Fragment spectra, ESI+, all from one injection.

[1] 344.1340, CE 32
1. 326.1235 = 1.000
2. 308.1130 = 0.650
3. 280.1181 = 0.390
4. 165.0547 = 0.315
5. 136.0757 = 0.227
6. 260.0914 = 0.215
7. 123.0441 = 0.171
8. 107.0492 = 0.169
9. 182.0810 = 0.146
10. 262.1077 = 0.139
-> [M+H]+ of C15H21NO8; probably N-Fructosyl tyrosine, O=C(O)C(Cc1ccc(O)cc1)NCC1(O)OC(CO)C(O)C1O or a near isomer. Estimated probability 0.81. Observed at 128 s.
Assigned peaks: 107.0492 C7H7O+; 123.0441 C7H7O2+; 136.0757 C8H10NO+; 165.0547 C9H9O3+; 182.0810 C9H12NO3+; 260.0914 C14H14NO4+ (loss of CH8O4); 262.1077 C14H16NO4+ (loss of CH6O4); 280.1181 C14H18NO5+ (loss of CH2O2 + H2O); 308.1130 C15H18NO6+ (loss of 2 H2O); 326.1235 C15H20NO7+ (loss of H2O)
Candidates for C15H21NO8 [M+H]+, with the chance of each: N-(1-deoxy-fructopyranos-1-yl)-tyrosine betaine, O=C(O)C(Cc1ccc(O)cc1)NCC1(O)OCC(O)C(O)C1O, p=18%; N-Fructosyl tyrosine, O=C(O)C(Cc1ccc(O)cc1)NCC1(O)OC(CO)C(O)C1O, p=17%; O=C(O)C(Cc1ccc(O)cc1)NCC(=O)C(O)C(O)C(O)CO, p=3%; other, p=62%

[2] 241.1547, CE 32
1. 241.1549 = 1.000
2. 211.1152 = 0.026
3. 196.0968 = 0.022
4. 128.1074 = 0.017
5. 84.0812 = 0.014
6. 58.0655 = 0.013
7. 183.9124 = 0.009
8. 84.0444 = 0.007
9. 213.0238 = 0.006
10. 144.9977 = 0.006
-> Tentative composition C12H21N2O3+. Estimated probability 0.68. Observed at 127 s.
Assigned peaks: 58.0655 C3H8N+; 84.0444 C4H6NO+; 84.0812 C5H10N+; 128.1074 C7H14NO+; 196.0968 C10H14NO3+ (loss of C2H7N); 241.1549 C12H21N2O3+ precursor

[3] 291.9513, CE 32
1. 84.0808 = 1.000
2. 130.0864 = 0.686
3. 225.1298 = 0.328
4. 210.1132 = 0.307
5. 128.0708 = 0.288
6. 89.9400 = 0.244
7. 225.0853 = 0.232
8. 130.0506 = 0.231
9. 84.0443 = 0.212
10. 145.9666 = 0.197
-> Reads as inorganic or metal-containing ion. A better scan would help confirm this. Estimated probability 0.78. Observed at 128 s.

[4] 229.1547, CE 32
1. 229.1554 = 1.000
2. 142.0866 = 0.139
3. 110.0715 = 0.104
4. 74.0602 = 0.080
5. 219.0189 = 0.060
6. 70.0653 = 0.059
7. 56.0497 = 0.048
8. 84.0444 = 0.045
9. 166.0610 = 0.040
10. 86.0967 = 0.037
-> Tentative composition C11H21N2O3+. The spectrum may be mixed. Observed at 128 s.

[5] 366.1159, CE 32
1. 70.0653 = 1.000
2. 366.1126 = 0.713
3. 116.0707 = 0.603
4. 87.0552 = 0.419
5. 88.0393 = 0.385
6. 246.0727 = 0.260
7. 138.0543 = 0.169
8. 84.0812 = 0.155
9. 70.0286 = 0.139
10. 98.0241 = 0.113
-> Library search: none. Formula: undetermined. Fragments with one fitting formula: 116.0707 C5H10NO2+, 98.0241 C4H4NO2+, 88.0393 C3H6NO2+, 87.0552 C3H7N2O+, 84.0812 C5H10N+, 70.0653 C4H8N+, 70.0286 C3H4NO+. The spectrum may be mixed. Observed at 127 s.

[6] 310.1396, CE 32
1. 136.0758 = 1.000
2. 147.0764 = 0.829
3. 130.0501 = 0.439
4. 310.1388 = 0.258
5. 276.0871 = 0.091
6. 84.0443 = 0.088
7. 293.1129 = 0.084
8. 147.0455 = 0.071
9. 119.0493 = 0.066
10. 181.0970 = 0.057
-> [M+H]+ of C14H19N3O5; probably tyrosylglutamine, NC(=O)CCC(NC(=O)C(N)Cc1ccc(O)cc1)C(=O)O or a near isomer. Estimated probability 0.77. Observed at 127 s.
Assigned peaks: 84.0443 C4H6NO+; 119.0493 C8H7O+; 130.0501 C5H8NO3+; 136.0758 C8H10NO+; 147.0764 C5H11N2O3+; 181.0970 C9H13N2O2+; 293.1129 C14H17N2O5+ (loss of NH3); 310.1388 C14H20N3O5+ precursor
Candidates for C14H19N3O5 [M+H]+, with the chance of each: tyrosylglutamine, NC(=O)CCC(NC(=O)C(N)Cc1ccc(O)cc1)C(=O)O, p=77%; other, p=23%

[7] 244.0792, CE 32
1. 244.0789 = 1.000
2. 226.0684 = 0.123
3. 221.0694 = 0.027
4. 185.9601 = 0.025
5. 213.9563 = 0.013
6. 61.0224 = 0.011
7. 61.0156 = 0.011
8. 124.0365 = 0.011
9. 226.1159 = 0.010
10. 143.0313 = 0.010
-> Composition C8H15NNaO6+; not identified further. A better scan would help confirm this. Estimated probability 0.95. Observed at 128 s.
Assigned peaks: 124.0365 C4H7NNaO2+; 143.0313 C4H8NaO4+; 226.0684 C8H13NNaO5+ (loss of H2O); 244.0789 C8H15NNaO6+ precursor

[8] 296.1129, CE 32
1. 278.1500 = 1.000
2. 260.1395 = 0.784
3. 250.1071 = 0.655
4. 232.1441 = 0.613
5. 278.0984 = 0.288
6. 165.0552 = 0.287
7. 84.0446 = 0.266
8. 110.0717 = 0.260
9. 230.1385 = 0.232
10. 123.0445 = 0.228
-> C14H18NO6+; most likely C14H17NO6 as [M+H]+. No structure assigned. The spectrum may be mixed. Observed at 129 s.

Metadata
Sample origin: Homo sapiens
Mass spectrometer: Thermo Q Exactive HF-X Orbitrap
Material: seminal plasma
Birth outcome: Not-live birth
Clinical group: low semen quality
Run details: seminal quality: LSQ
Study: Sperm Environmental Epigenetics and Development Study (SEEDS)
